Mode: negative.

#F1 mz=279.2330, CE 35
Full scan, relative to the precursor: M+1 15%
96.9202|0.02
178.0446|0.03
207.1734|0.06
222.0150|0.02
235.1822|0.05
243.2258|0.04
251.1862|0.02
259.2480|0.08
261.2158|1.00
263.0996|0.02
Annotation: Tentative composition C18H31O2-. Much of the strong signal is not assigned to this ion. RT = 78.3 min

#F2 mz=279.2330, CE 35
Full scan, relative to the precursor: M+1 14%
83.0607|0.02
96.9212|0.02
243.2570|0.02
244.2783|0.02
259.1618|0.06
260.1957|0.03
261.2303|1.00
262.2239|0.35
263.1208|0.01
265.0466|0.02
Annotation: Tentative composition C18H31O2-. Much of the strong signal is not assigned to this ion. RT = 78.4 min

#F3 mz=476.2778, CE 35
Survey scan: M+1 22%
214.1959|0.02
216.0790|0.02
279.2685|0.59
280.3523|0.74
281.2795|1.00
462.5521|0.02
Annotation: Tentative composition C23H43NO7P-. RT = 78.3 min

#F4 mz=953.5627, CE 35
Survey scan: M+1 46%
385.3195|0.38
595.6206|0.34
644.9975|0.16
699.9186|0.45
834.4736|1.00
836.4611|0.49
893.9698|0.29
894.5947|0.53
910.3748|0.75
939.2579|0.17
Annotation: Tentative composition C46H87N2O14P2-. This ion alone may not settle the call. RT = 78.5 min

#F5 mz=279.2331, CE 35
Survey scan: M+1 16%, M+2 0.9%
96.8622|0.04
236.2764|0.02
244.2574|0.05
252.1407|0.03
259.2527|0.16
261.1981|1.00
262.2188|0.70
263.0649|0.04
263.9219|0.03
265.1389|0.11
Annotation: Tentative composition C18H31O2-. A better scan would help confirm this. Much of the strong signal is not assigned to this ion. RT = 78.4 min

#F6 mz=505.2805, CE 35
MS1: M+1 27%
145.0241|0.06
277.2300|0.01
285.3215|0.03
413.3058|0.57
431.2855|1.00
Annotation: Tentative composition C28H41O8-. A better scan would help confirm this. Much of the strong signal is not assigned to this ion. RT = 78.1 min

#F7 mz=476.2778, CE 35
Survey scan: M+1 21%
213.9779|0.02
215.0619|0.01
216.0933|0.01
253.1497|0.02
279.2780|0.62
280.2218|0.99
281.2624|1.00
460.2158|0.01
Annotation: The ion is C23H43NO7P-. A better scan would help confirm this. RT = 78.4 min

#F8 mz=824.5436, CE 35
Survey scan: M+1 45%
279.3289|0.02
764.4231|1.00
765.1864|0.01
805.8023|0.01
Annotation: Tentative composition C45H79NO10P-. Much of the strong signal is not assigned to this ion. RT = 77.8 min

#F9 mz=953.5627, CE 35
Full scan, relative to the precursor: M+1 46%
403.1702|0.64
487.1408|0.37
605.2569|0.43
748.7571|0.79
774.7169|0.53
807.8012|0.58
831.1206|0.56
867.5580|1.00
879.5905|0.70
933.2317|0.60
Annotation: Tentative composition C46H87N2O14P2-. This ion alone may not settle the call. Much of the strong signal is not assigned to this ion. RT = 78.4 min

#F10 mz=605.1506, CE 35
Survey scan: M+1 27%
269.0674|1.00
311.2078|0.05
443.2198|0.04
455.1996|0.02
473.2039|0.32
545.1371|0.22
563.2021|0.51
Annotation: Tentative composition C28H29O15-. A better scan would help confirm this. Much of the strong signal is not assigned to this ion. RT = 78.0 min

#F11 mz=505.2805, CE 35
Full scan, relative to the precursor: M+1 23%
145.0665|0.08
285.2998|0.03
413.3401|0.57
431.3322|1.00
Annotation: The ion is C28H41O8-. A better scan would help confirm this. Much of the strong signal is not assigned to this ion. RT = 78.2 min

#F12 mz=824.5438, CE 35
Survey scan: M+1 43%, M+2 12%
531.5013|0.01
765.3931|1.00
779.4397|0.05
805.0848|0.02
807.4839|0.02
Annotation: Tentative composition C45H79NO10P-. A better scan would help confirm this. Much of the strong signal is not assigned to this ion. RT = 78.4 min

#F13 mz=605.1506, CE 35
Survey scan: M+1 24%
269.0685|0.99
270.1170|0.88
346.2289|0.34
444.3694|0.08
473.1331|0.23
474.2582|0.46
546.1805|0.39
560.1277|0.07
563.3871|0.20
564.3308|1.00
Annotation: Tentative composition C28H29O15-. A better scan would help confirm this. Much of the strong signal is not assigned to this ion. RT = 78.1 min

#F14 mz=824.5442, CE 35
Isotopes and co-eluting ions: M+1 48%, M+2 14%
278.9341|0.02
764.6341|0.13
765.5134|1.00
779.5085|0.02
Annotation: Tentative composition C45H79NO10P-. A better scan would help confirm this. RT = 78.4 min

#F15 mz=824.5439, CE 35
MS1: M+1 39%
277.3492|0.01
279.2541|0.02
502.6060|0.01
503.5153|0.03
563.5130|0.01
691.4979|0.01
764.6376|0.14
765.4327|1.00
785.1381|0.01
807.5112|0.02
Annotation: Tentative composition C45H79NO10P-. A better scan would help confirm this. Much of the strong signal is not assigned to this ion. RT = 78.5 min

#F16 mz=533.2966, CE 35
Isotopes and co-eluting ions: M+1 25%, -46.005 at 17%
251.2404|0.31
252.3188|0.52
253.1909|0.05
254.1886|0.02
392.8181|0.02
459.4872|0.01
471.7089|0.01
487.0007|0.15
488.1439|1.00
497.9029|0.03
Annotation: Tentative composition C26H45O11-. This ion alone may not settle the call. Much of the strong signal is not assigned to this ion. RT = 78.0 min

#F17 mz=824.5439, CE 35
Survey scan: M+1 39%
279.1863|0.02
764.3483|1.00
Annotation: Tentative composition C45H79NO10P-. A better scan would help confirm this. Much of the strong signal is not assigned to this ion. RT = 78.5 min

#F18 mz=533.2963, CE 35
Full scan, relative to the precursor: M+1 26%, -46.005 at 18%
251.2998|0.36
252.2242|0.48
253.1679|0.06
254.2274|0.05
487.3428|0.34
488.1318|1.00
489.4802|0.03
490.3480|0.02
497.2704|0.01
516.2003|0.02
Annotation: Tentative composition C26H45O11-. This ion alone may not settle the call. Much of the strong signal is not assigned to this ion. RT = 77.9 min

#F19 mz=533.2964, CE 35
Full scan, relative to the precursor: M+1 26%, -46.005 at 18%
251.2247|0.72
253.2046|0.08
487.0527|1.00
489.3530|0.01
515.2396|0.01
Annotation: Tentative composition C26H45O11-. This ion alone may not settle the call. Much of the strong signal is not assigned to this ion. RT = 77.9 min

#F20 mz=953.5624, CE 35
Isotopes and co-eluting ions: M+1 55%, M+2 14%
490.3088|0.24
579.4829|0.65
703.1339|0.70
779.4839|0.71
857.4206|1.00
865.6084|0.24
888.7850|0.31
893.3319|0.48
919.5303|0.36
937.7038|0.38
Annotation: Tentative composition C46H87N2O14P2-. This ion alone may not settle the call. Much of the strong signal is not assigned to this ion. RT = 78.4 min

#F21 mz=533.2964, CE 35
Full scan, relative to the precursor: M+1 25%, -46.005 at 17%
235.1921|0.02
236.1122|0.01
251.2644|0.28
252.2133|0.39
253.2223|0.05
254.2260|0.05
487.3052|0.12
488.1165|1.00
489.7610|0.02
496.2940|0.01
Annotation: Tentative composition C26H45O11-. This ion alone may not settle the call. Much of the strong signal is not assigned to this ion. RT = 78.0 min

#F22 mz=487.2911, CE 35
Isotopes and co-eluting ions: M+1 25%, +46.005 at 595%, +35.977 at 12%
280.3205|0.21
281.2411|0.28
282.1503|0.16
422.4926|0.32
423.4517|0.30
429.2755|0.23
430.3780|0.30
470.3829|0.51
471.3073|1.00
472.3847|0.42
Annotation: Tentative composition C25H43O9-. A better scan would help confirm this. Much of the strong signal is not assigned to this ion. RT = 78.1 min

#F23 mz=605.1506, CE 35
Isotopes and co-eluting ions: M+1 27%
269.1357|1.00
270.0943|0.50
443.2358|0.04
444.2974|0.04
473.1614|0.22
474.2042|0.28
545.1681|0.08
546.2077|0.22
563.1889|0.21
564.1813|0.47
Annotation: Tentative composition C28H29O15-. A better scan would help confirm this. RT = 78.1 min

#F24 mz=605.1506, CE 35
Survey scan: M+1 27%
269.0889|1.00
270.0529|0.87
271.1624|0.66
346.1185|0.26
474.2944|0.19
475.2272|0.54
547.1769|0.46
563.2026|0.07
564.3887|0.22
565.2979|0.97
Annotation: Tentative composition C28H29O15-. Much of the strong signal is not assigned to this ion. RT = 78.1 min

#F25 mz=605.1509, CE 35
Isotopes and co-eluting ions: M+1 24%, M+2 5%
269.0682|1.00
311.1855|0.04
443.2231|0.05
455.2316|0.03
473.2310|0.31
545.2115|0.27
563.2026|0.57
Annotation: Tentative composition C28H29O15-. Much of the strong signal is not assigned to this ion. RT = 78.0 min

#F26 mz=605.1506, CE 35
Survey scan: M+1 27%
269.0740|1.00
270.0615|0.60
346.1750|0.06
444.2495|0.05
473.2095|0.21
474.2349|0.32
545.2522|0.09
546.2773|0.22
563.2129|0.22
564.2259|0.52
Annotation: Tentative composition C28H29O15-. A better scan would help confirm this. Much of the strong signal is not assigned to this ion. RT = 78.0 min

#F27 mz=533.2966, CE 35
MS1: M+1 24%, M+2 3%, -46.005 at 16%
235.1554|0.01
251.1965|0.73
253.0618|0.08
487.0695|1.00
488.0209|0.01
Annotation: Tentative composition C26H45O11-. Much of the strong signal is not assigned to this ion. RT = 77.8 min

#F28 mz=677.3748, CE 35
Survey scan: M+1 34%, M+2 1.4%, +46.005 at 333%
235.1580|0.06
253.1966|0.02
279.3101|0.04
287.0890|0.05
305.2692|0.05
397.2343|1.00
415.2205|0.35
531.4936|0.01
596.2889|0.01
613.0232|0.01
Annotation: No formula scored well. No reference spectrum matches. RT = 77.9 min

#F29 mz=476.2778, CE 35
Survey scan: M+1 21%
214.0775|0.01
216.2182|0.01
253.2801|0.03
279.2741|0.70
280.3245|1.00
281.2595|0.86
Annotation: Tentative composition C23H43NO7P-. A better scan would help confirm this. RT = 78.4 min

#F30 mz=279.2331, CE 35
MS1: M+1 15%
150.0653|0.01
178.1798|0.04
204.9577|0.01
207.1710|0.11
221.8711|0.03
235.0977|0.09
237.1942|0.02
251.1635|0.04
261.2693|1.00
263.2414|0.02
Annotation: Tentative composition C18H31O2-. A better scan would help confirm this. Much of the strong signal is not assigned to this ion. RT = 78.2 min

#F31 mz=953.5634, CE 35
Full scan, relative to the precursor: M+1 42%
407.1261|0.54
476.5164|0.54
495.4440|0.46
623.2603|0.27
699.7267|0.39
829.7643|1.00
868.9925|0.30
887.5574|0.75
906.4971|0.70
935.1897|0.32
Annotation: Tentative composition C46H87N2O14P2-. This ion alone may not settle the call. RT = 78.3 min

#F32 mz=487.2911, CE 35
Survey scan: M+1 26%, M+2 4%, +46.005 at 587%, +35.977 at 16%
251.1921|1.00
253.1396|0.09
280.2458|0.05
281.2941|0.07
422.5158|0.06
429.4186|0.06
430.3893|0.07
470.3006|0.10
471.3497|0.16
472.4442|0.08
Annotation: Tentative composition C25H43O9-. A better scan would help confirm this. Much of the strong signal is not assigned to this ion. RT = 78.0 min

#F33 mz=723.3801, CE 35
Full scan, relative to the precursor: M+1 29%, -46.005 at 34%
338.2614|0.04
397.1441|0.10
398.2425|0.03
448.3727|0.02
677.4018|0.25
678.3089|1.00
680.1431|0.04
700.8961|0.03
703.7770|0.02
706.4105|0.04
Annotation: Ranked ion formulas (unconfirmed): C48H52FN2OS- (60% of fragment height). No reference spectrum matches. RT = 78.0 min

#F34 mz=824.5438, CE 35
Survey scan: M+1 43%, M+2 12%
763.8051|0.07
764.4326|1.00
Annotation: Tentative composition C45H79NO10P-. Much of the strong signal is not assigned to this ion. RT = 78.4 min

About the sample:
Listed for the study as a whole: Petroselinum crispum, blank sample
Instrument: LTQ-FT (Thermo Fisher Scientific)
Sample metadata: treatment: greenhouse grown, 34S labeled; tissue: shoot; cultivar: Paramount; organism: Petroselinum crispum
Title: LC-MS analysis of parsley
Repository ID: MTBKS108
